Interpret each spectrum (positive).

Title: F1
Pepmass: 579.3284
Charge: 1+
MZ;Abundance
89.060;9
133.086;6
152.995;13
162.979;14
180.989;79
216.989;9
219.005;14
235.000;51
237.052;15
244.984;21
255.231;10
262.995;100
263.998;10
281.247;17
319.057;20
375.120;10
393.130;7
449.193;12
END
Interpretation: Ion formula probably C28H52O10P+. Estimated probability 0.67. tR 5.7 min.
Peak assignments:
449.193 = C20H34O9P+
393.130 = C16H26O9P+
281.247 = C18H33O2+
262.995 = C8H8O8P+
255.231 = C16H31O2+
244.984 = C8H6O7P+
237.052 = C8H14O6P+
235.000 = C7H8O7P+
219.005 = C7H8O6P+
216.989 = C7H6O6P+
180.989 = C4H6O6P+
162.979 = C4H4O5P+
152.995 = C3H6O5P+
89.060 = C4H9O2+

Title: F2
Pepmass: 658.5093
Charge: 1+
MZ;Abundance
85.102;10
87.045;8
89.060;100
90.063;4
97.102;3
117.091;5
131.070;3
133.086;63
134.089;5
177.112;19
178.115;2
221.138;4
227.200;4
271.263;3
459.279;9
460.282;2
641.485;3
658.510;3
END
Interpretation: [M+NH4]+ of C33H68O11; a weak lead is C13-Alcohol-10-ethoxylate, CCCCCCCCCCCCCOCCOCCOCCOCCOCCOCCOCCOCCOCCOCCO or something close to it. Class: Organooxygen compounds. Estimated probability 0.52. tR 5.6 min.
Peak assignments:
658.510 = precursor
459.279 = C20H43O11+
227.200 = C14H27O2+
221.138 = C10H21O5+
117.091 = C6H13O2+
89.060 = C4H9O2+
87.045 = C4H7O2+
85.102 = C6H13+
Candidates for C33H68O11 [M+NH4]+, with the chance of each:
C13-Alcohol-10-ethoxylate, CCCCCCCCCCCCCOCCOCCOCCOCCOCCOCCOCCOCCOCCOCCO, p=0.41
CC(C)CCCCCCCCCCOCCOCCOCCOCCOCCOCCOCCOCCOCCOCCO, p=0.05
something else, p=0.54

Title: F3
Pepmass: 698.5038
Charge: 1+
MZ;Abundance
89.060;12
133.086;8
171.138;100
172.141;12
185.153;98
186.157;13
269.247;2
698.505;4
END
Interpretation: Tentatively CCCCCCCCC(=O)OCCOCCOCCOCCOCCOCCOCCOCCOCCOC(=O)CCCCCCC (C35H68O12, [M+NH4]+). Class: Fatty Acyls. Estimated probability 0.69. tR 5.7 min.
Peak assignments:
698.505 = precursor
185.153 = C11H21O2+
171.138 = C10H19O2+
89.060 = C4H9O2+
Candidates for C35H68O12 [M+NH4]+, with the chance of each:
CCCCCCCCC(=O)OCCOCCOCCOCCOCCOCCOCCOCCOCCOC(=O)CCCCCCC, p=0.69
CCCCCCCCC(=O)OCCOCCOCCOCCOCCOCCOCCOCCOCCOC(=O)C(CC)CCCC, p=0.04
something else, p=0.27

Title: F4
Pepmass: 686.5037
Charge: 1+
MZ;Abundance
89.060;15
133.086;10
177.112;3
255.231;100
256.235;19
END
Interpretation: [M+NH4]+ of C34H68O12; a weak lead is CCCCCCCCCCCCCC(=O)OCCOCCOCCOCCOCCOCCOCCOCCOCCOCCO or something close to it. Class: Fatty Acyls. Estimated probability 0.63. tR 5.6 min.
Peak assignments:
255.231 = C16H31O2+
89.060 = C4H9O2+
Candidates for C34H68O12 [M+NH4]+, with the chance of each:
CCCCCCCCCCCCCC(=O)OCCOCCOCCOCCOCCOCCOCCOCCOCCOCCO, p=0.63
something else, p=0.37

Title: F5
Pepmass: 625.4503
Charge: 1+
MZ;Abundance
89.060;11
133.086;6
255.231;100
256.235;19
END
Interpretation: [M+H]+ of C32H64O11; probably CCCCCCCCCCCCCC(=O)OCCOCCOCCOCCOCCOCCOCCOCCOCCO or a near isomer. Estimated probability 0.72. tR 5.6 min.
Peak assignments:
255.231 = C16H31O2+
89.060 = C4H9O2+
Candidates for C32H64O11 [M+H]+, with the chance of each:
CCCCCCCCCCCCCC(=O)OCCOCCOCCOCCOCCOCCOCCOCCOCCO, p=0.72
something else, p=0.28

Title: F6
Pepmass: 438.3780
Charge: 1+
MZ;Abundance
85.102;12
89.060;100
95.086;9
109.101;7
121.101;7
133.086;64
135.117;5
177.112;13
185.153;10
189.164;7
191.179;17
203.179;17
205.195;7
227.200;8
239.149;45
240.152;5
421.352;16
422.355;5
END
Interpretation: Likely formula C23H48O6 ([M+NH4]+, ion C23H52NO6+). Class: Organooxygen compounds. Estimated probability 0.75. tR 5.7 min.
Peak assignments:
421.352 = C23H49O6+ loss of NH3
239.149 = C10H23O6+
227.200 = C14H27O2+
205.195 = C15H25+
203.179 = C15H23+
191.179 = C14H23+
189.164 = C14H21+
185.153 = C11H21O2+
135.117 = C10H15+
121.101 = C9H13+
109.101 = C8H13+
95.086 = C7H11+
85.102 = C6H13+
Candidates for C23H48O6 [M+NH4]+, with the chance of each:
2-[2-[2-[2-(2-tridecoxyethoxy)ethoxy]ethoxy]ethoxy]ethanol, CCCCCCCCCCCCCOCCOCCOCCOCCOCCO, p=0.38
something else, p=0.62

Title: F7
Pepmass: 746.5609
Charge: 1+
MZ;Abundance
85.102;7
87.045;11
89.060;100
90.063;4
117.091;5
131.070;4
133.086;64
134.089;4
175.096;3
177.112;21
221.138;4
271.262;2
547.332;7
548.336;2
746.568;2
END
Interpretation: Ion formula probably C37H80NO13+. Class: Organooxygen compounds. Estimated probability 0.66. tR 5.6 min.
Peak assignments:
746.568 = precursor
547.332 = C24H51O13+
221.138 = C10H21O5+
117.091 = C6H13O2+
89.060 = C4H9O2+
87.045 = C4H7O2+
85.102 = C6H13+
Candidates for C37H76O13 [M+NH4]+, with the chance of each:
CCCCCCCCCCCCCOCCOCCOCCOCCOCCOCCOCCOCCOCCOCCOCCOCCO, p=0.16
CCCCCCCCCCCC(C)OCCOCCOCCOCCOCCOCCOCCOCCOCCOCCOCCOCCO (in silico), p=0.06
something else, p=0.78

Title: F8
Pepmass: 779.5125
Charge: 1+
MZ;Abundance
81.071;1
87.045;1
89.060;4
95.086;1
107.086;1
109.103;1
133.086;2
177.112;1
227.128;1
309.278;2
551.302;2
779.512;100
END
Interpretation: [M+Na]+ of C38H76O14; a weak lead is CCCCCCCCCCCCCC(=O)OCCOCCOCCOCCOCCOCCOCCOCCOCCOCCOCCOCCO or something close to it. Another ion of the same compound would help confirm this. Estimated probability 0.68. tR 5.6 min.
Peak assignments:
779.512 = precursor
551.302 = C24H48NaO12+
227.128 = C12H19O4+
107.086 = C8H11+
95.086 = C7H11+
89.060 = C4H9O2+
87.045 = C4H7O2+

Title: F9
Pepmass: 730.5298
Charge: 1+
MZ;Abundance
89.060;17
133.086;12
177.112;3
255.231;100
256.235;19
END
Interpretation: [M+NH4]+ of C36H72O13; probably CCCCCCCCCCCCCC(=O)OCCOCCOCCOCCOCCOCCOCCOCCOCCOCCOCCO or a near isomer. Class: Fatty Acyls. Estimated probability 0.74. tR 5.6 min.
Peak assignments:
255.231 = C16H31O2+
89.060 = C4H9O2+
Candidates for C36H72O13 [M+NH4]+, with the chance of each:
CCCCCCCCCCCCCC(=O)OCCOCCOCCOCCOCCOCCOCCOCCOCCOCCOCCO, p=0.74
something else, p=0.26

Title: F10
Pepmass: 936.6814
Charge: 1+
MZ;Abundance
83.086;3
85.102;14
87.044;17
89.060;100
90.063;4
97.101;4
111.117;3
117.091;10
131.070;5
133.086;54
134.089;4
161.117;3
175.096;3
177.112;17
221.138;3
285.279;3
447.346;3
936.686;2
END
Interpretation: [M+NH4]+ of C46H94O17; a weak lead is CCCCCCCCCCCCCCOCCOCCOCCOCCOCCOCCOCCOCCOCCOCCOCCOCCOCCOCCOCCOCCO or something close to it. Class: Organooxygen compounds. Estimated probability 0.52. tR 5.7 min.
Peak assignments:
936.686 = precursor
131.070 = C6H11O3+
117.091 = C6H13O2+
97.101 = C7H13+
89.060 = C4H9O2+
87.044 = C4H7O2+
85.102 = C6H13+
Candidates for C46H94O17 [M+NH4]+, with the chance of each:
CCCCCCCCCCCCCCOCCOCCOCCOCCOCCOCCOCCOCCOCCOCCOCCOCCOCCOCCOCCOCCO, p=0.41
something else, p=0.59

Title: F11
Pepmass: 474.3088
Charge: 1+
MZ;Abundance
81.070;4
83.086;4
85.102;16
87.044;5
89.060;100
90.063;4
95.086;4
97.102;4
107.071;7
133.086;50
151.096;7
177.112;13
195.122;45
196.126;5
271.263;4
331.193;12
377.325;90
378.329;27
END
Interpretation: [M+NH4]+ of C21H44O8S; a weak lead is CCCCCCCCCCCCCOCCOCCOCCOCCOS(=O)(=O)O or something close to it. Class: Organic sulfuric acids and derivatives. Estimated probability 0.61. tR 5.6 min.
Peak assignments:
377.325 = C21H45O5+ loss of H3NO3S
271.263 = C17H35O2+
195.122 = C8H19O5+
151.096 = C6H15O4+
107.071 = C4H11O3+
95.086 = C7H11+
89.060 = C4H9O2+
87.044 = C4H7O2+
85.102 = C6H13+
83.086 = C6H11+
Candidates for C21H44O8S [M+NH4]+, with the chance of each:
CCCCCCCCCCCCCOCCOCCOCCOCCOS(=O)(=O)O, p=0.61
something else, p=0.39

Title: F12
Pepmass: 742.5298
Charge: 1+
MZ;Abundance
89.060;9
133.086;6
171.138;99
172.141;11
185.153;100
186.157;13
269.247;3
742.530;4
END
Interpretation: Likely CCCCCCCCC(=O)OCCOCCOCCOCCOCCOCCOCCOCCOCCOCCOC(=O)CCCCCCC (C37H72O13, [M+NH4]+). Class: Glycerolipids. Estimated probability 0.72. tR 5.7 min.
Peak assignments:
742.530 = precursor
185.153 = C11H21O2+ (piece *CCOC(=O)CCCCCCCC)
171.138 = C10H19O2+
89.060 = C4H9O2+
Candidates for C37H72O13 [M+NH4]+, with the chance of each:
CCCCCCCCC(=O)OCCOCCOCCOCCOCCOCCOCCOCCOCCOCCOC(=O)CCCCCCC, p=0.72
CCCCCCCCC(=O)OCCOCCOCCOCCOCCOCCOCCOCCOCCOCCOC(=O)C(CC)CCCC, p=0.04
something else, p=0.24

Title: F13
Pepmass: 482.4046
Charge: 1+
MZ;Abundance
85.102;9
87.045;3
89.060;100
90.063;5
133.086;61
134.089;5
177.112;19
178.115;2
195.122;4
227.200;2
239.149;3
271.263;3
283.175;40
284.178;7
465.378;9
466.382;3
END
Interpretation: Likely formula C25H52O7 ([M+NH4]+, ion C25H56NO7+). Class: Organooxygen compounds. Estimated probability 0.87. tR 5.7 min.
Peak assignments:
465.378 = C25H53O7+ loss of NH3
283.175 = C12H27O7+
195.122 = C8H19O5+
85.102 = C6H13+
Candidates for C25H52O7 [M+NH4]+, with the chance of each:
CCCCCCCCCCCCCOCCOCCOCCOCCOCCOCCO, p=0.27
CCCCCCCCCCCC(C)OCCOCCOCCOCCOCCOCCO (in silico), p=0.08
something else, p=0.65

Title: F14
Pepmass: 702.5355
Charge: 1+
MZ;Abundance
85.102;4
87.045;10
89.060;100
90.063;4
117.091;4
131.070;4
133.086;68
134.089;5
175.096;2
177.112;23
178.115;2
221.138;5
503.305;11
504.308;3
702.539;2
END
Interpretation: Ion formula probably C35H76NO12+. Estimated probability 0.58. tR 5.6 min.
Peak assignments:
702.539 = precursor
503.305 = C22H47O12+
221.138 = C10H21O5+
89.060 = C4H9O2+
87.045 = C4H7O2+
85.102 = C6H13+
Candidates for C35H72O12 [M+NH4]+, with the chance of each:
CCCCCCCCCCCCCOCCOCCOCCOCCOCCOCCOCCOCCOCCOCCOCCO, p=0.41
something else, p=0.59

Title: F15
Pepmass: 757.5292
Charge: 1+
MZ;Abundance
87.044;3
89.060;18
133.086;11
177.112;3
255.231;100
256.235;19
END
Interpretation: [M+H]+ of C38H76O14; probably CCCCCCCCCCCCCC(=O)OCCOCCOCCOCCOCCOCCOCCOCCOCCOCCOCCOCCO or a near isomer. Estimated probability 0.73. tR 5.6 min.
Peak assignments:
255.231 = C16H31O2+
89.060 = C4H9O2+
Candidates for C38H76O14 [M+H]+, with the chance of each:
CCCCCCCCCCCCCC(=O)OCCOCCOCCOCCOCCOCCOCCOCCOCCOCCOCCOCCO, p=0.73
something else, p=0.27

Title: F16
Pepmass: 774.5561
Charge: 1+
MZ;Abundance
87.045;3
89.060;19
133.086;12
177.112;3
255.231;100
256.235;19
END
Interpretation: [M+NH4]+ of C38H76O14; probably CCCCCCCCCCCCCC(=O)OCCOCCOCCOCCOCCOCCOCCOCCOCCOCCOCCOCCO or a near isomer. Estimated probability 0.71. tR 5.6 min.
Peak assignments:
255.231 = C16H31O2+
89.060 = C4H9O2+
Candidates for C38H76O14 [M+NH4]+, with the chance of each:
CCCCCCCCCCCCCC(=O)OCCOCCOCCOCCOCCOCCOCCOCCOCCOCCOCCOCCO, p=0.71
something else, p=0.29

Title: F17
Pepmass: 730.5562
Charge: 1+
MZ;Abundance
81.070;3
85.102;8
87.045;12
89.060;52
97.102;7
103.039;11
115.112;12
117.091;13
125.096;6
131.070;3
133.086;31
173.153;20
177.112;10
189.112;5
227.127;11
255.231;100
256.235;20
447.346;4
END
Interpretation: Low-mass fragments fit 117.091 C6H13O2+, 115.112 C7H15O+, 103.039 C4H7O3+, 97.102 C7H13+, 89.060 C4H9O2+, 87.045 C4H7O2+, 85.102 C6H13+. Possible markers: 89.060 (polyethylene glycol unit). tR 5.7 min.

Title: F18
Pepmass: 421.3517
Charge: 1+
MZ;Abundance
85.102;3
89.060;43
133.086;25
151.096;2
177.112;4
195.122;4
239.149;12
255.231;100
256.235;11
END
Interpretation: Likely formula C23H48O6 ([M+H]+, ion C23H49O6+). Much of the strong signal is not assigned to this ion. tR 5.7 min.

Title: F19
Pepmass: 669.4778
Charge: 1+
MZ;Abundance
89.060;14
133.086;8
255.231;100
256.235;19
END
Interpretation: Ion formula probably C34H69O12+. Another ion of the same compound would help confirm this. Estimated probability 0.66. tR 5.6 min.
Peak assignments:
255.231 = C16H31O2+
89.060 = C4H9O2+

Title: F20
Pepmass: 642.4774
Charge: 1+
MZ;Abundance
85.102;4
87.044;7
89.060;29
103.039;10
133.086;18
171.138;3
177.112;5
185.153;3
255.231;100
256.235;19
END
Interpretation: [M+NH4]+ of C32H64O11; a weak lead is CCCCCCCCCCCCCC(=O)OCCOCCOCCOCCOCCOCCOCCOCCOCCO or something close to it. Class: Fatty Acyls. Estimated probability 0.70. tR 5.7 min.
Peak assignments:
255.231 = C16H31O2+
103.039 = C4H7O3+
89.060 = C4H9O2+
87.044 = C4H7O2+
85.102 = C6H13+
Candidates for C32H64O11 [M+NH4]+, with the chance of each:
CCCCCCCCCCCCCC(=O)OCCOCCOCCOCCOCCOCCOCCOCCOCCO, p=0.70
something else, p=0.30

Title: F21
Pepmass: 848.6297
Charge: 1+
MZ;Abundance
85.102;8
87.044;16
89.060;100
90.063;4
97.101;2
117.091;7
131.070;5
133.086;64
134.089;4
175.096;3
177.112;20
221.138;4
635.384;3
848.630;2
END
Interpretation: Likely formula C42H86O15 ([M+NH4]+, ion C42H90NO15+). Class: Organooxygen compounds. Estimated probability 0.79. tR 5.7 min.
Peak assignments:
848.630 = precursor
131.070 = C6H11O3+
117.091 = C6H13O2+
89.060 = C4H9O2+
87.044 = C4H7O2+
85.102 = C6H13+
Candidates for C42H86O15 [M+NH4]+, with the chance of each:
CCCCCCCCCCCCCCOCCOCCOCCOCCOCCOCCOCCOCCOCCOCCOCCOCCOCCOCCO, p=0.47
something else, p=0.53

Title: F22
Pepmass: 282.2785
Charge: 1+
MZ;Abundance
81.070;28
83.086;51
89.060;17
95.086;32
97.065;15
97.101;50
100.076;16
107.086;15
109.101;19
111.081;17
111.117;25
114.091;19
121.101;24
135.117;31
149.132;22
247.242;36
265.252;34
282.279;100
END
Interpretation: Tentatively the lipid FA 18:1 amide (C18H35NO, [M+H]+). Estimated probability 0.63. tR 5.7 min.
Peak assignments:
282.279 = precursor
265.252 = C18H33O+ loss of NH3
247.242 = C18H31+ loss of H2O + NH3
149.132 = C11H17+
135.117 = C10H15+
121.101 = C9H13+
114.091 = C6H12NO+
111.117 = C8H15+
111.081 = C7H11O+
109.101 = C8H13+
107.086 = C8H11+
100.076 = C5H10NO+
97.101 = C7H13+
97.065 = C6H9O+
95.086 = C7H11+
83.086 = C6H11+
81.070 = C6H9+

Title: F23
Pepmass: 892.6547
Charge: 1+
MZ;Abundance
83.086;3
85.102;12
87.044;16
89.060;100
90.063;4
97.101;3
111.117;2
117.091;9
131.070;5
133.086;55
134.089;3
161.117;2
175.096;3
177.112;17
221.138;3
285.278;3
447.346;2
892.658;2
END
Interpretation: [M+NH4]+ of C44H90O16; a weak lead is CCCCCCCCCCCCCCOCCOCCOCCOCCOCCOCCOCCOCCOCCOCCOCCOCCOCCOCCOCCO or something close to it. Estimated probability 0.52. tR 5.7 min.
Peak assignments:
892.658 = precursor
131.070 = C6H11O3+
117.091 = C6H13O2+
89.060 = C4H9O2+
87.044 = C4H7O2+
85.102 = C6H13+
Candidates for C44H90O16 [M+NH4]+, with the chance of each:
CCCCCCCCCCCCCCOCCOCCOCCOCCOCCOCCOCCOCCOCCOCCOCCOCCOCCOCCOCCO, p=0.33
something else, p=0.67

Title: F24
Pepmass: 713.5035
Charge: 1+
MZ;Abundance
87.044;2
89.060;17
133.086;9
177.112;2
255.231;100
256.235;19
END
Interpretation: [M+H]+ of C36H72O13; probably CCCCCCCCCCCCCC(=O)OCCOCCOCCOCCOCCOCCOCCOCCOCCOCCOCCO or a near isomer. Estimated probability 0.72. tR 5.6 min.
Peak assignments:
255.231 = C16H31O2+
89.060 = C4H9O2+
Candidates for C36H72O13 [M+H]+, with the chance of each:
CCCCCCCCCCCCCC(=O)OCCOCCOCCOCCOCCOCCOCCOCCOCCOCCOCCO, p=0.72
something else, p=0.28

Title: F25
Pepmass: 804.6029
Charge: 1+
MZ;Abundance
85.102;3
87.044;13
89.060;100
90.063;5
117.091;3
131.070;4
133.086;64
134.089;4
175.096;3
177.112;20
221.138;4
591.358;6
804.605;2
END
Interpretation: Ion formula probably C40H86NO14+. Class: Organooxygen compounds. Estimated probability 0.50. tR 5.7 min.
Peak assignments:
804.605 = precursor
591.358 = C26H55O14+
131.070 = C6H11O3+
89.060 = C4H9O2+
87.044 = C4H7O2+
Candidates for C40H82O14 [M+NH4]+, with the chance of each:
CCCCCCCCCCCCCCOCCOCCOCCOCCOCCOCCOCCOCCOCCOCCOCCOCCOCCO, p=0.42
something else, p=0.58

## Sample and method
Listed for the study as a whole: Homo sapiens, environmental samples
MS platform: Orbitrap (Q-Exactive)
Study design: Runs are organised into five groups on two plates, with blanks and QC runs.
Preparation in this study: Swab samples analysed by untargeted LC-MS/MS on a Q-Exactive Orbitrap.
Material: swab
